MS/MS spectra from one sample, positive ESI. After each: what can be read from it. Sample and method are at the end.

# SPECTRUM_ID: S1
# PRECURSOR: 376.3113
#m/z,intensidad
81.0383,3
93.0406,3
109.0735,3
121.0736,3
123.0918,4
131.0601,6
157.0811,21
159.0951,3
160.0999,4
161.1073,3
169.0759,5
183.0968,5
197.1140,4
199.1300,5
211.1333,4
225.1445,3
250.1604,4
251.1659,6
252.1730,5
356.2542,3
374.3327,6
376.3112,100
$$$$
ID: Fragments with one fitting formula: 161.1073 C10H13N2+, 131.0601 C8H7N2+, 123.0918 C7H11N2+. Formula: undetermined. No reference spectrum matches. Elutes at 5.7 min.

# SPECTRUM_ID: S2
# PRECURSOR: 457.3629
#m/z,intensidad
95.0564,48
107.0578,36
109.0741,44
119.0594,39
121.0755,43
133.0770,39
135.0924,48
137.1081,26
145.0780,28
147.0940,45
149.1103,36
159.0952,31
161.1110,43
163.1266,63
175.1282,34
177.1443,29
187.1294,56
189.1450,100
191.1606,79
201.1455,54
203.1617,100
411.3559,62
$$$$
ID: Neutral losses: CH2O2 to 411.3559. Fragments with one fitting formula: 121.0755 C7H9N2+. Formula: undetermined. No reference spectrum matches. Elutes at 4.9 min.

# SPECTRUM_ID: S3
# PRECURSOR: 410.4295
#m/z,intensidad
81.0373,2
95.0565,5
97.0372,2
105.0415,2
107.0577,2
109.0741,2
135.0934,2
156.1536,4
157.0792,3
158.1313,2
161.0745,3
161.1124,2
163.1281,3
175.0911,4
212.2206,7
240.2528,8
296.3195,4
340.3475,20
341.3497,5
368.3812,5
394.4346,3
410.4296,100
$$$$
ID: Neutral losses: C3H6 to 368.3812. Formula: undetermined. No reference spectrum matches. Elutes at 7.9 min.

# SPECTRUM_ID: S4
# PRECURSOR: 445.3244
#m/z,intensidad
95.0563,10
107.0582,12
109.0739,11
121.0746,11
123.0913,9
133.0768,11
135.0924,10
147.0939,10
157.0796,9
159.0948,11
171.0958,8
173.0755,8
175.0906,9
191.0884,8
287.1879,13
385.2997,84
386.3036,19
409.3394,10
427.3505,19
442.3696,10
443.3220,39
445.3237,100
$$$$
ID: Fragments with one fitting formula: 123.0913 C7H11N2+. Formula: undetermined. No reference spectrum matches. Elutes at 6.7 min.

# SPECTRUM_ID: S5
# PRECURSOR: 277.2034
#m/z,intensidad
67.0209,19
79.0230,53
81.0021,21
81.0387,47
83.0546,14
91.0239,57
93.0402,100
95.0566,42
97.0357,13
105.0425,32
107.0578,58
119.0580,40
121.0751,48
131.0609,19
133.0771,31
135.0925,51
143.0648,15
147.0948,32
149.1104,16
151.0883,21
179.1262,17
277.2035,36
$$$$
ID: Formula: undetermined. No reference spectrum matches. Elutes at 5.2 min.

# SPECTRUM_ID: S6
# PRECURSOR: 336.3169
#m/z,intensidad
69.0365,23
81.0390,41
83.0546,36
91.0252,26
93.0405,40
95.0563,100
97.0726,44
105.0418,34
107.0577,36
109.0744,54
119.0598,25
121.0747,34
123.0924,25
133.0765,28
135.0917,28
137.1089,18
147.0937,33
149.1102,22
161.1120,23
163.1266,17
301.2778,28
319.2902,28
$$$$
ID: Neutral losses: NH3 to 319.2902. Fragments with one fitting formula: 135.0917 C8H11N2+. Formula: undetermined. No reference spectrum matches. Elutes at 5.7 min.

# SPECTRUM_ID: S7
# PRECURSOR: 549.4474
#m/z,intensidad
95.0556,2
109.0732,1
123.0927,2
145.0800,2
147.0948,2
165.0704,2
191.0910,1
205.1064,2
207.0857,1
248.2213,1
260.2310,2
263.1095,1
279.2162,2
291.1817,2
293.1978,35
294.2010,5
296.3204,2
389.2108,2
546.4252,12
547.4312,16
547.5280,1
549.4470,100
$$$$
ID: Fragments with one fitting formula: 165.0704 C13H9+. Formula candidates: C29H61N2O7+ (58% of fragment height). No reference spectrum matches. Elutes at 7.1 min.

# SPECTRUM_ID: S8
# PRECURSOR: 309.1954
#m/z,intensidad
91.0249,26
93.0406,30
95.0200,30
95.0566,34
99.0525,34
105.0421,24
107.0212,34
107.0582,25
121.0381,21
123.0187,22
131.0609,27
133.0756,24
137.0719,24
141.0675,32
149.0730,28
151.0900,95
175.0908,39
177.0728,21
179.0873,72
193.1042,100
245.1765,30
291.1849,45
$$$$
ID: Neutral losses: H2O to 291.1849. Formula: undetermined. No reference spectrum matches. Elutes at 4.7 min.

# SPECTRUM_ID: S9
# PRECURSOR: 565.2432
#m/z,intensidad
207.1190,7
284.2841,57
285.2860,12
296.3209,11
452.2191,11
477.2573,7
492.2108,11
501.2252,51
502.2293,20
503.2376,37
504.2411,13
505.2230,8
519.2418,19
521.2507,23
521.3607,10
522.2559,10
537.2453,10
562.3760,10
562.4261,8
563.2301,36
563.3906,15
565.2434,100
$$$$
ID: Neutral losses: CH2O2 + H2O to 501.2252. Formula: undetermined. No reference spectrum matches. Elutes at 6.4 min.

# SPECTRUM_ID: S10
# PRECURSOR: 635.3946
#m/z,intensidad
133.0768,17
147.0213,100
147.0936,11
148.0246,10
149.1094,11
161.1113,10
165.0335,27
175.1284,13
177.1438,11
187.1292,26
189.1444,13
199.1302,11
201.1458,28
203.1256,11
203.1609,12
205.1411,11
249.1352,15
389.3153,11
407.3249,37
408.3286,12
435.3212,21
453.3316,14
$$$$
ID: Formula: undetermined. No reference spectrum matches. Elutes at 5.0 min.

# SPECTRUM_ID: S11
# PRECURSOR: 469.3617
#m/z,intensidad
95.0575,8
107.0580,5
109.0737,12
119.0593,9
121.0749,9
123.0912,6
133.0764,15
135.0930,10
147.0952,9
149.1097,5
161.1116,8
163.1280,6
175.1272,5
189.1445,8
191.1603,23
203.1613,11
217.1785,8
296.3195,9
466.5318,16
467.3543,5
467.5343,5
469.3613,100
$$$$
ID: Fragments with one fitting formula: 123.0912 C7H11N2+. Formula: undetermined. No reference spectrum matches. Elutes at 7.1 min.

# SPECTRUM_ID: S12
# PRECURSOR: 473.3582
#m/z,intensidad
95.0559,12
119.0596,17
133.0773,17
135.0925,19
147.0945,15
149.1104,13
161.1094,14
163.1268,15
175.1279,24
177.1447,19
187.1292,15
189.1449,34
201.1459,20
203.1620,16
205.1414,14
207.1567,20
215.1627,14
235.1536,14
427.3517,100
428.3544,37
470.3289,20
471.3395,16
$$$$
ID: Neutral losses: CH2O2 to 427.3517. Formula: undetermined. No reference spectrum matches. Elutes at 5.5 min.

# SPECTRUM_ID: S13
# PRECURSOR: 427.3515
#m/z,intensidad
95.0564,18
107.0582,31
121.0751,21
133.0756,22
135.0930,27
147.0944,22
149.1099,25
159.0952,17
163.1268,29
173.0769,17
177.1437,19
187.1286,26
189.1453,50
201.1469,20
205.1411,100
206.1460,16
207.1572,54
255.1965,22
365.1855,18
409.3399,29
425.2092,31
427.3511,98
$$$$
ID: Neutral losses: H2O to 409.3399. Formula: undetermined. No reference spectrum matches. Elutes at 5.7 min.

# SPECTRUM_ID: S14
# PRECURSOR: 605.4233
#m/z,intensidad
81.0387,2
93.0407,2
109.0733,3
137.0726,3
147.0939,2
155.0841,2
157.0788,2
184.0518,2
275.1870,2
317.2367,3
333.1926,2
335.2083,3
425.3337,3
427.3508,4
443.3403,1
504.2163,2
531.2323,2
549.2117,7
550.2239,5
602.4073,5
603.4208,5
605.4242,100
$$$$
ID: Formula: undetermined. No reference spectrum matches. Elutes at 5.5 min.

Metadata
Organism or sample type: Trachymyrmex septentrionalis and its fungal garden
Instrument: impact HD
This injection: latitude and longitude as deposited: 34.92 N, 79.35 W; chamber: bottom; material: fungus garden; extract: dichloromethane:methanol 2:1
Project: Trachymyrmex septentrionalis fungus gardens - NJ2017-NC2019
Keywords: Trachymyrmex septentrionalis, Fungus garden, Fungus-growing ants
